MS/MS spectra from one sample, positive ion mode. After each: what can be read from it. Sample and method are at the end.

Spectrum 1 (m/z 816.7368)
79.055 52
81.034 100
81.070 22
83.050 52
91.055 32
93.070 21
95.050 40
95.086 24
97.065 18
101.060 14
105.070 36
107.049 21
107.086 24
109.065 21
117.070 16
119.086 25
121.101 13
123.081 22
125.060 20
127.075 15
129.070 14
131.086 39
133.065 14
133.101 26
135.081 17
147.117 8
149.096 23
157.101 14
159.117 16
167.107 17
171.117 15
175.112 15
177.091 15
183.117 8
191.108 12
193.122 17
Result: By mass alone: 171.117 C13H15+, 159.117 C12H15+, 147.117 C11H15+, 133.101 C10H13+, 131.086 C10H11+, 129.070 C10H9+, 121.101 C9H13+, 119.086 C9H11+, 117.070 C9H9+, 107.086 C8H11+, 105.070 C8H9+, 95.086 C7H11+, 93.070 C7H9+, 91.055 C7H7+, 83.050 C5H7O+, 81.070 C6H9+, 79.055 C6H7+. Possible markers: 91.055 (benzyl or tropylium). Eluted at 247 s.

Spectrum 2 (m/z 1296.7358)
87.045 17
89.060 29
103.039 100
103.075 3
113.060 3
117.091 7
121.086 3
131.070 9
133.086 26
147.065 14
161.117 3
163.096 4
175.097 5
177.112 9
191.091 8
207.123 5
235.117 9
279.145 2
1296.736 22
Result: By mass alone: 103.039 C4H7O3+, 89.060 C4H9O2+, 87.045 C4H7O2+. Possible markers: 89.060 (polyethylene glycol unit). Eluted at 249 s.

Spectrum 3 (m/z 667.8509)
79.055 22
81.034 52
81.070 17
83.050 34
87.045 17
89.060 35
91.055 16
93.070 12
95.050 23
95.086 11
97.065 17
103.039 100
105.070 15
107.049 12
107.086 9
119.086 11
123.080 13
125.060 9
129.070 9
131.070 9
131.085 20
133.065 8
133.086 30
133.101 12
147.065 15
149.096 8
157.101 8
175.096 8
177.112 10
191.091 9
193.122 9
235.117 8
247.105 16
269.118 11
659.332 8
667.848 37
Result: By mass alone: 157.101 C12H13+, 133.101 C10H13+, 131.085 C10H11+, 129.070 C10H9+, 119.086 C9H11+, 107.086 C8H11+, 105.070 C8H9+, 103.039 C4H7O3+, 95.086 C7H11+, 93.070 C7H9+, 91.055 C7H7+, 89.060 C4H9O2+, 87.045 C4H7O2+, 81.070 C6H9+, 79.055 C6H7+. Possible markers: 91.055 (benzyl or tropylium), 89.060 (polyethylene glycol unit). Eluted at 249 s.

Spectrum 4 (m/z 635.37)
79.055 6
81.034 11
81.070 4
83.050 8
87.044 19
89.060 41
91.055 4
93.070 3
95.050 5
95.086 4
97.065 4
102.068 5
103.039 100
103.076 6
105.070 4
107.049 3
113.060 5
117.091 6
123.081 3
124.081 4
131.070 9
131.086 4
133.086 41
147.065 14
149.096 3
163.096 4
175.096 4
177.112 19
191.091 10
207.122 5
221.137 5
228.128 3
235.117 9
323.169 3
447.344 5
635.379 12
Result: By mass alone: 103.039 C4H7O3+, 89.060 C4H9O2+, 87.044 C4H7O2+, 79.055 C6H7+. Possible markers: 89.060 (polyethylene glycol unit). Eluted at 252 s.

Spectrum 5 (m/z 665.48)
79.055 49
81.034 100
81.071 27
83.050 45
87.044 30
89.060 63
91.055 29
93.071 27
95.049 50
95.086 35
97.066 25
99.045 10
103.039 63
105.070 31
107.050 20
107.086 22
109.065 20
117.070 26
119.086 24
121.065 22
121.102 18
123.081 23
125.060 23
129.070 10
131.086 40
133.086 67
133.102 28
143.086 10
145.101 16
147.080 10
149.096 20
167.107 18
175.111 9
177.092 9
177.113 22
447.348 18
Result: By mass alone: 145.101 C11H13+, 143.086 C11H11+, 133.102 C10H13+, 131.086 C10H11+, 129.070 C10H9+, 125.060 C7H9O2+, 121.102 C9H13+, 121.065 C8H9O+, 119.086 C9H11+, 117.070 C9H9+, 109.065 C7H9O+, 107.086 C8H11+, 105.070 C8H9+, 103.039 C4H7O3+, 99.045 C5H7O2+, 97.066 C6H9O+, 95.086 C7H11+, 93.071 C7H9+, 91.055 C7H7+, 89.060 C4H9O2+, 87.044 C4H7O2+, 81.071 C6H9+, 79.055 C6H7+. Possible markers: 91.055 (benzyl or tropylium), 89.060 (polyethylene glycol unit). Eluted at 252 s.

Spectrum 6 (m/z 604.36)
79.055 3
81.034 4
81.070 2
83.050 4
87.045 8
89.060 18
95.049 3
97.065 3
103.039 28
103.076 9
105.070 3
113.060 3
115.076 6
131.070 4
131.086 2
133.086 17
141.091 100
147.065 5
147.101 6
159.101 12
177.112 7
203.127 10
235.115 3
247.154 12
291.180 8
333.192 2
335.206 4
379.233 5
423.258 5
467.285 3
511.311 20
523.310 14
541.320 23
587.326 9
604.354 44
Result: By mass alone: 103.039 C4H7O3+, 89.060 C4H9O2+, 87.045 C4H7O2+. Possible markers: 89.060 (polyethylene glycol unit). Eluted at 253 s.

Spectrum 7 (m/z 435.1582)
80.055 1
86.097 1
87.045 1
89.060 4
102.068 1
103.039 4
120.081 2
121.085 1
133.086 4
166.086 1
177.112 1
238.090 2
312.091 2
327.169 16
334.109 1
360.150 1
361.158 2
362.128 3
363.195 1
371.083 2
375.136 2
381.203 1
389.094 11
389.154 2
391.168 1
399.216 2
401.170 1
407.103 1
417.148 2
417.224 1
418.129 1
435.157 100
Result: By mass alone: 120.081 C8H10N+, 103.039 C4H7O3+, 89.060 C4H9O2+, 87.045 C4H7O2+. Possible markers: 89.060 (polyethylene glycol unit). Eluted at 254 s.

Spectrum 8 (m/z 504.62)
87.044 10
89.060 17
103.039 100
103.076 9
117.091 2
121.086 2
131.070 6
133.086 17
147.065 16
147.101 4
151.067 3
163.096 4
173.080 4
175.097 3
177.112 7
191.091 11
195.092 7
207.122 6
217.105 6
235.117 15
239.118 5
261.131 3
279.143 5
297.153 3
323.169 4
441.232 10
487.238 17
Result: By mass alone: 103.039 C4H7O3+, 89.060 C4H9O2+, 87.044 C4H7O2+. Possible markers: 89.060 (polyethylene glycol unit). Eluted at 255 s.

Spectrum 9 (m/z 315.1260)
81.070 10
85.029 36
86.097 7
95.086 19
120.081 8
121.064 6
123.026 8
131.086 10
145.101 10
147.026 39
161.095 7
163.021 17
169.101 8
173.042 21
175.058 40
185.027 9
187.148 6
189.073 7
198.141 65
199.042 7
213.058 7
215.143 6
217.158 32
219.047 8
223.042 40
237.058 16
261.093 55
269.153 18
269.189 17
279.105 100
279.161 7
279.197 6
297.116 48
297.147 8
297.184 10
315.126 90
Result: By mass alone: 131.086 C10H11+, 120.081 C8H10N+, 95.086 C7H11+, 86.097 C5H12N+, 85.029 C4H5O2+, 81.070 C6H9+. Eluted at 257 s.

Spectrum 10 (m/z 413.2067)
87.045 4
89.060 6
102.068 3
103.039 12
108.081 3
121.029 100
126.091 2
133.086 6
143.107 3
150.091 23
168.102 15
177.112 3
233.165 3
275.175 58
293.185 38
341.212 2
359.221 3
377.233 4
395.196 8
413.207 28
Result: By mass alone: 103.039 C4H7O3+, 89.060 C4H9O2+. Eluted at 261 s.

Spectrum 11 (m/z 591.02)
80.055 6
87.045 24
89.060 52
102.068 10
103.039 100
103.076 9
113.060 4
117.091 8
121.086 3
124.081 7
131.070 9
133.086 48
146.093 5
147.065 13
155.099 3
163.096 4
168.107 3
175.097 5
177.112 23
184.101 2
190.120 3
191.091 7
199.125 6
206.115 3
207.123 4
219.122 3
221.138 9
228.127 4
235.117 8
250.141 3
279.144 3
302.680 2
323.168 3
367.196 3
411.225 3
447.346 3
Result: By mass alone: 103.039 C4H7O3+, 89.060 C4H9O2+, 87.045 C4H7O2+. Possible markers: 89.060 (polyethylene glycol unit). Eluted at 261 s.

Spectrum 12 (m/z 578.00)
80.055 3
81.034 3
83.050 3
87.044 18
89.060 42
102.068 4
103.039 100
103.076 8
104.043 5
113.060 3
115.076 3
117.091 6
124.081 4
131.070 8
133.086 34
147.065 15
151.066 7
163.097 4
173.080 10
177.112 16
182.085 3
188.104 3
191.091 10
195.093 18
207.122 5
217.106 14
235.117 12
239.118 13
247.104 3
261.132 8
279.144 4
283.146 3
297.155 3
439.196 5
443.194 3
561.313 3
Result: By mass alone: 103.039 C4H7O3+, 89.060 C4H9O2+, 87.044 C4H7O2+. Possible markers: 89.060 (polyethylene glycol unit). Eluted at 261 s.

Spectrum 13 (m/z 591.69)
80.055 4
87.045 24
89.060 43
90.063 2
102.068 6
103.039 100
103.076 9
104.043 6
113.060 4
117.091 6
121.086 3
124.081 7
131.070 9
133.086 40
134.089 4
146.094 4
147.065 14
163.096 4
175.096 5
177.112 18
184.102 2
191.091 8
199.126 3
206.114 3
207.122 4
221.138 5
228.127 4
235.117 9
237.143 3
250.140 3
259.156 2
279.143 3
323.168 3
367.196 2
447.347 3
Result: By mass alone: 103.039 C4H7O3+, 89.060 C4H9O2+, 87.045 C4H7O2+. Possible markers: 89.060 (polyethylene glycol unit). Eluted at 261 s.

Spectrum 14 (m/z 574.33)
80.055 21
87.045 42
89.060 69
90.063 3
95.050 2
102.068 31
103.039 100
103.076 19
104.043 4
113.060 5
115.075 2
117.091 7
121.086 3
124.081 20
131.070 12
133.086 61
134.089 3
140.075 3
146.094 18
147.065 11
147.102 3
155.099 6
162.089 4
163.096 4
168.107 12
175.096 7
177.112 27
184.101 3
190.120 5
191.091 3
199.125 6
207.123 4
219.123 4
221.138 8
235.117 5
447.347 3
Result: By mass alone: 103.039 C4H7O3+, 89.060 C4H9O2+, 87.045 C4H7O2+. Possible markers: 89.060 (polyethylene glycol unit). Eluted at 261 s.

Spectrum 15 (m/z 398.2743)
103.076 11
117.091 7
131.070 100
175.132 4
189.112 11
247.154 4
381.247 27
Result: Unknown. Eluted at 264 s.

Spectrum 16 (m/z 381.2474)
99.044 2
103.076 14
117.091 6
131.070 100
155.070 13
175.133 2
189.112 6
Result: Not annotated. Eluted at 264 s.

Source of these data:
Source: Homo sapiens
Instrument: Q Exactive
Run details: material: feces; method: Q Exactive
Title: AMG SeedGrant
